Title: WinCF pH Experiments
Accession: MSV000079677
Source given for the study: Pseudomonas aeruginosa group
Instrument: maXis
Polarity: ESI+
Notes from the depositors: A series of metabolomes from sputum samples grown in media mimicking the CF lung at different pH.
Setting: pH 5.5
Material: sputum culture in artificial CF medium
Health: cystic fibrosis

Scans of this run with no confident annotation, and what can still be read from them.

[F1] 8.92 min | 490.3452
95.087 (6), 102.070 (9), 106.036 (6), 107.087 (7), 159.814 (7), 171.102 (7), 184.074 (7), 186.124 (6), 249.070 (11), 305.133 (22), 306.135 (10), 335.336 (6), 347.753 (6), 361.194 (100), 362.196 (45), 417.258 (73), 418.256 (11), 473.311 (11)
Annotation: Ion formula probably C31H44N3O2+. A better scan would help confirm this.

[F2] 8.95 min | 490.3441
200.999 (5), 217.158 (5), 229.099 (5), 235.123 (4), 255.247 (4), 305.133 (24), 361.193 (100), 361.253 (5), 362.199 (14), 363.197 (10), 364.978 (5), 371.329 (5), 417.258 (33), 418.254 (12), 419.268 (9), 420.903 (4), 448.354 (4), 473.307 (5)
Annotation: Ion formula probably C29H49NO3P+.
Annotated peaks: 419.268: C25H40O3P+ | 361.193: C21H30O3P+ | 229.099: C11H18O3P+
Chance of each structure for C29H45O3P [M+NH4]+: CC(C)(C)c1ccc(OP(C)(=O)Oc2ccc(C(C)(C)C)cc2C(C)(C)C)c(C(C)(C)C)c1: 24% | bis(2,4-ditert-butylphenyl) methyl phosphite, COP(Oc1ccc(C(C)(C)C)cc1C(C)(C)C)Oc1ccc(C(C)(C)C)cc1C(C)(C)C: 7% | none of these: 69%

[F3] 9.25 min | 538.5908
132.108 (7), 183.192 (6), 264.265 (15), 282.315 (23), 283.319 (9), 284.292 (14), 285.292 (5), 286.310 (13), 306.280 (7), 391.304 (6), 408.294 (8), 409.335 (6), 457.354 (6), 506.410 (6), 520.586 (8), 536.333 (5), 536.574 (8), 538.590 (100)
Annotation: Ion formula probably C36H76NO+.

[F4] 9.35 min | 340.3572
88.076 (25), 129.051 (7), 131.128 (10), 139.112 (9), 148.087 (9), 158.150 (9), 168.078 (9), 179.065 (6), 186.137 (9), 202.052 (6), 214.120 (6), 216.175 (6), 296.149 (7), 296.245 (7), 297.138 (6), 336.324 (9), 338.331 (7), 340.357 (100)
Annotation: Ion formula probably C22H46NO+.

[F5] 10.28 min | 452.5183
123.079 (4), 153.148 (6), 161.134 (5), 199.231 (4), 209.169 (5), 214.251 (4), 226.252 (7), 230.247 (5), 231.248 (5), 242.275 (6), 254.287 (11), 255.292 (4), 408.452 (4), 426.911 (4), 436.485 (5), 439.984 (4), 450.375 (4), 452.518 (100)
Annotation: Ion formula probably C31H66N+. A better scan would help confirm this.

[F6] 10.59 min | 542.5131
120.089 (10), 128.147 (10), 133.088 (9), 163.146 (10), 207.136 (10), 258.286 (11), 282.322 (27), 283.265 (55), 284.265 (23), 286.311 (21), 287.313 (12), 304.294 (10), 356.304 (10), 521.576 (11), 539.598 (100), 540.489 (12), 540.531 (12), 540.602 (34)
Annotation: Ion formula probably C33H68NO4+. Some main peaks are unassigned, so the spectrum may be mixed.

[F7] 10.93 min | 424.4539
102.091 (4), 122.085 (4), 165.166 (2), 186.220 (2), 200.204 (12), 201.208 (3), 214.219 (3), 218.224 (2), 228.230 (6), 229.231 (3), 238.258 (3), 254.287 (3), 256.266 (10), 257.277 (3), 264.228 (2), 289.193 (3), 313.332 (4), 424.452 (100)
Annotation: Ion formula probably C28H58NO+. A better scan would help confirm this.

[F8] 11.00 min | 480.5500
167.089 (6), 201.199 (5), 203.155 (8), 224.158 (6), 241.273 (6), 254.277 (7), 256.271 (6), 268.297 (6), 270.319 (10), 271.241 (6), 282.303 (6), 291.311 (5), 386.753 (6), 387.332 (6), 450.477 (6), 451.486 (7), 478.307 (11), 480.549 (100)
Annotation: Ion formula probably C33H70N+.

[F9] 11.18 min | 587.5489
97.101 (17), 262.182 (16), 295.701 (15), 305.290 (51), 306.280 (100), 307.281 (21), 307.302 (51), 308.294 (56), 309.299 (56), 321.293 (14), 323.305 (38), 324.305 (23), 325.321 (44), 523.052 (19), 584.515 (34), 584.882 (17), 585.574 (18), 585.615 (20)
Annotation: C38H71N2O2+; most likely C38H70N2O2 as [M+H]+. No structure assigned.

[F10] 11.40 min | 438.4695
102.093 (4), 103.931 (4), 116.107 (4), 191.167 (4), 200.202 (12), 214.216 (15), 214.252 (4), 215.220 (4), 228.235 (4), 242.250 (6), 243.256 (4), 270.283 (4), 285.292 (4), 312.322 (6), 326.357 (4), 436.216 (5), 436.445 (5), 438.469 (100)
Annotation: Ion formula probably C29H60NO+. A better scan would help confirm this.

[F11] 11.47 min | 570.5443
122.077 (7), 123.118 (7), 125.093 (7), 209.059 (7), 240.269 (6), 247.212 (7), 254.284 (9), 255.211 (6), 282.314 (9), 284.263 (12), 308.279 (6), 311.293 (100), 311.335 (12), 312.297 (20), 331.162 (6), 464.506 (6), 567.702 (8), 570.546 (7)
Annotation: Ion formula probably C35H72NO4+. A better scan would help confirm this.
Annotated peaks: 570.546: C35H72NO4+ (precursor) | 311.293: C20H39O2+ | 282.314: C19H40N+ | 255.211: C19H27+ | 254.284: C17H36N+ | 240.269: C16H34N+

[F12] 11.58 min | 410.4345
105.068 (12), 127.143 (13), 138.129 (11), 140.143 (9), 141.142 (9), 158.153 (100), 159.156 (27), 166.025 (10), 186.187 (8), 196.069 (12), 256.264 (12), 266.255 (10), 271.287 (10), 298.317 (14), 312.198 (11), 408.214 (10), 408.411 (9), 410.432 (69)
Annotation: By mass alone: 140.143 C9H18N+. Tentative formulas, best first: C27H56NO+ (score 0.14, explains 27%).

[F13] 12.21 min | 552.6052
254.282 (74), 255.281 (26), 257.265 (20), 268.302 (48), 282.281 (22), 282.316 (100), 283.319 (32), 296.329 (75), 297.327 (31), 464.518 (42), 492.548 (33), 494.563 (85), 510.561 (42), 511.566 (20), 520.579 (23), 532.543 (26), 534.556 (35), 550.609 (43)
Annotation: Neutral losses: CH4O to 520.579. Tentative formulas, best first: C37H78NO+ (score 0.31, explains 42%).

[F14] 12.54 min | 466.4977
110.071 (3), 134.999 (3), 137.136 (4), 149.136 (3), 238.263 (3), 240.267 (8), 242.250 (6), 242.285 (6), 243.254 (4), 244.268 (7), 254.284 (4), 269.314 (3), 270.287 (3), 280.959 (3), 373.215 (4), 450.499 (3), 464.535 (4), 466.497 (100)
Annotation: Ion formula probably C31H64NO+.

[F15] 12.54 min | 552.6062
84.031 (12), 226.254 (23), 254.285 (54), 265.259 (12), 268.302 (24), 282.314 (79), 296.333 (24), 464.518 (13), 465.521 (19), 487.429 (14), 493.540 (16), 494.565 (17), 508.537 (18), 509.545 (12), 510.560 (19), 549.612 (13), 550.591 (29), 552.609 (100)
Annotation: Ion formula probably C37H78NO+. A better scan would help confirm this.

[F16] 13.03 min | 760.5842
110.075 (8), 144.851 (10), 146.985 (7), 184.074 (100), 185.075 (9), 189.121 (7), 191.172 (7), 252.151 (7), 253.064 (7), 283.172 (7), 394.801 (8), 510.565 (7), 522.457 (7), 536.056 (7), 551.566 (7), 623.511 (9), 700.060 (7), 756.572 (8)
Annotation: Likely the lipid PC 34:1 (C42H82NO8P, [M+H]+).
Annotated peaks: 184.074: C5H15NO4P+
